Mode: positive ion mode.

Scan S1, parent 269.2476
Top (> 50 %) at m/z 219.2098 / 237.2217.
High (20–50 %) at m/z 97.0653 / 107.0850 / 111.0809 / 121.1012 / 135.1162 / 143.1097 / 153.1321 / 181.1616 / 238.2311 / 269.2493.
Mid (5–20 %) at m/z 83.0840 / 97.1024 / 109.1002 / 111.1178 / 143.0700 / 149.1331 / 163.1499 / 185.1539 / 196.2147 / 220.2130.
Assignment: Losses from the precursor: CH4O to 237.2217. Tentatively the lipid FA 16:1 methyl ester (C17H32O2, [M+H]+). (p = 0.56). RT 9.0 min.

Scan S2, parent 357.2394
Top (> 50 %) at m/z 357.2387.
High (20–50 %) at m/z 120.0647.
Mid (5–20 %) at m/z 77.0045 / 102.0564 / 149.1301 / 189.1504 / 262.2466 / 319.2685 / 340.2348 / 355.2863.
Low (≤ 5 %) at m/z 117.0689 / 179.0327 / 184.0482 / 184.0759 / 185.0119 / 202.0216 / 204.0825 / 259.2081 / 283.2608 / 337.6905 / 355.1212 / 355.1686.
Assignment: Best ion formula, uncertain: C21H32F3O+. This scan alone may not settle the call. RT 9.0 min.

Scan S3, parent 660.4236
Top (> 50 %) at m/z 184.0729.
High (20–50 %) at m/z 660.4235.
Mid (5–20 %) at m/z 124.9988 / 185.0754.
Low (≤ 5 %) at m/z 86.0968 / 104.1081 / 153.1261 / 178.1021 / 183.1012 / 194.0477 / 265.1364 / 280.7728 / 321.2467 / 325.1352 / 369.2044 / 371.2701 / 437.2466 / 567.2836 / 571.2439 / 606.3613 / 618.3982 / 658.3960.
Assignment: Best ion formula, uncertain: C34H63NO9P+. This scan alone may not settle the call. (p = 0.75). RT 9.0 min.

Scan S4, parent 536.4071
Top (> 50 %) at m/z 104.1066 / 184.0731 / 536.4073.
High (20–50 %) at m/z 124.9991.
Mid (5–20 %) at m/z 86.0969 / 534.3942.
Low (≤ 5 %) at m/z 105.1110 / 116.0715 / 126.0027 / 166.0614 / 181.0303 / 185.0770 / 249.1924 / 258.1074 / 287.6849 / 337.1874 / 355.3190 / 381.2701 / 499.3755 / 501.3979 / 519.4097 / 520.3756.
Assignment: Tentatively the lipid LPC O-20:1 (C28H58NO6P, [M+H]+). (p = 0.54). RT 9.1 min.

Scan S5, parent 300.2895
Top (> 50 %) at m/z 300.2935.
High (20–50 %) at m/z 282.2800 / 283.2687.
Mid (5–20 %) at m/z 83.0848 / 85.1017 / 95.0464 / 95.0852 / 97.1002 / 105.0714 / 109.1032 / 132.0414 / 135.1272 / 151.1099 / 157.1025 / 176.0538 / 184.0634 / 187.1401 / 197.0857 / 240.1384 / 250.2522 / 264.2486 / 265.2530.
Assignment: Losses from the precursor: H2O + NH3 to 265.2530. By mass alone: 95.0852 C7H11+. RT 9.2 min.

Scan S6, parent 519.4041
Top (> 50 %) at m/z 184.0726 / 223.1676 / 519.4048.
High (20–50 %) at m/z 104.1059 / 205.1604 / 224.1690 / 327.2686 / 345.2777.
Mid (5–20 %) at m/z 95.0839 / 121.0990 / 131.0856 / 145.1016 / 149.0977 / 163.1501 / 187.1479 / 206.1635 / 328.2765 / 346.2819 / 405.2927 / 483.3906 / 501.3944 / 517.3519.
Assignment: By mass alone: 131.0856 C10H11+. RT 9.1 min.

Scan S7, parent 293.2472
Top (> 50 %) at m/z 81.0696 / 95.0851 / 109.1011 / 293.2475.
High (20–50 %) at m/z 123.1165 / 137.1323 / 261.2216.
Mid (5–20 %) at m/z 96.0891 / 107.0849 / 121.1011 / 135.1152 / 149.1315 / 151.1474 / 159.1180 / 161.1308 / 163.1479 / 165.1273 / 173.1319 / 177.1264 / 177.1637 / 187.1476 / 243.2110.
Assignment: Losses from the precursor: CH4O to 261.2216. Main product ions: 123.1165 C9H15+, 109.1011 C8H13+, 95.0851 C7H11+, 81.0696 C6H9+. Tentatively the lipid FA 18:3 methyl ester (C19H32O2, [M+H]+). (p = 0.53). RT 9.2 min.

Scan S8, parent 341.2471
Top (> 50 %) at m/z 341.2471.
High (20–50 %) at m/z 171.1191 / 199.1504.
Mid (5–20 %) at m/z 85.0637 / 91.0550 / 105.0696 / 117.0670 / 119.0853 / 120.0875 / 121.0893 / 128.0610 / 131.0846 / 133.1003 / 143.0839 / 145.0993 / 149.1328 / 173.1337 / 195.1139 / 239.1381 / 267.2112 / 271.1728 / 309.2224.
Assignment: Fragment formulas: 267.2112 C20H27+, 149.1328 C11H17+, 131.0846 C10H11+, 105.0696 C8H9+. Best ion formula, uncertain: C23H33O2+. RT 9.2 min.

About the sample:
Species: Homo sapiens
Instrument: maXis 4G
Preparation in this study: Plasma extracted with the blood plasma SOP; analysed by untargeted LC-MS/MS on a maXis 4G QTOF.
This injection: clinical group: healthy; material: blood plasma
Dataset: Nobel twin study blood plasma
Tags: blood, serum, twins, NAFLD, Cirrhosis
